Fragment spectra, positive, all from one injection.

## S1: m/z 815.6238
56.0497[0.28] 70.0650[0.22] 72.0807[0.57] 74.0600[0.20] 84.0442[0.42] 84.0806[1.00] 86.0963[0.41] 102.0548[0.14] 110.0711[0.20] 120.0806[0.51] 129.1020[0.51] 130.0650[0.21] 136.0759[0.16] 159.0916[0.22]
By mass alone: 159.0916 C10H11N2+, 136.0759 C8H10NO+, 130.0650 C9H8N+, 129.1020 C6H13N2O+, 120.0806 C8H10N+, 110.0711 C5H8N3+, 102.0548 C4H8NO2+, 86.0963 C5H12N+, 84.0806 C5H10N+, 84.0442 C4H6NO+, 74.0600 C3H8NO+, 72.0807 C4H10N+, 70.0650 C4H8N+, 56.0497 C3H6N+. Commonly read as 159.0916 (tryptophan immonium), 136.0759 (tyrosine immonium), 130.0650 (indole methylene), though other structures fit. It comes off at 266 s.

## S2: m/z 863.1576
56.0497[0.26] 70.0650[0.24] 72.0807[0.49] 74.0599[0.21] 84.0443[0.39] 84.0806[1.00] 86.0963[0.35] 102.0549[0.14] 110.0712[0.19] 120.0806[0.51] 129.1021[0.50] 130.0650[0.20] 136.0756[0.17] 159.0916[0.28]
By mass alone: 159.0916 C10H11N2+, 136.0756 C8H10NO+, 130.0650 C9H8N+, 129.1021 C6H13N2O+, 120.0806 C8H10N+, 110.0712 C5H8N3+, 102.0549 C4H8NO2+, 86.0963 C5H12N+, 84.0806 C5H10N+, 84.0443 C4H6NO+, 74.0599 C3H8NO+, 72.0807 C4H10N+, 70.0650 C4H8N+, 56.0497 C3H6N+. Commonly read as 159.0916 (tryptophan immonium), 136.0756 (tyrosine immonium), 130.0650 (indole methylene), though other structures fit. It comes off at 268 s.

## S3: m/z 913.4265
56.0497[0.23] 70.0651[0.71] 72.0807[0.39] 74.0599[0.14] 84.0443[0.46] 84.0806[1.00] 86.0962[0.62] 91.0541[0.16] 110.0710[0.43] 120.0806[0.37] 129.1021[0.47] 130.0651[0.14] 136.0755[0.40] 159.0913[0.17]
By mass alone: 159.0913 C10H11N2+, 136.0755 C8H10NO+, 130.0651 C9H8N+, 129.1021 C6H13N2O+, 120.0806 C8H10N+, 110.0710 C5H8N3+, 91.0541 C7H7+, 86.0962 C5H12N+, 84.0806 C5H10N+, 84.0443 C4H6NO+, 74.0599 C3H8NO+, 72.0807 C4H10N+, 70.0651 C4H8N+, 56.0497 C3H6N+. Commonly read as 159.0913 (tryptophan immonium), 136.0755 (tyrosine immonium), 120.0806 (phenylalanine immonium), though other structures fit. It comes off at 289 s.

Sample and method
Source: Mus musculus
Acquired on: Q Exactive
Sample: material: jejunum; genotype: wild type; extract: 70% methanol
Project: BAAT knockout mouse metabolome
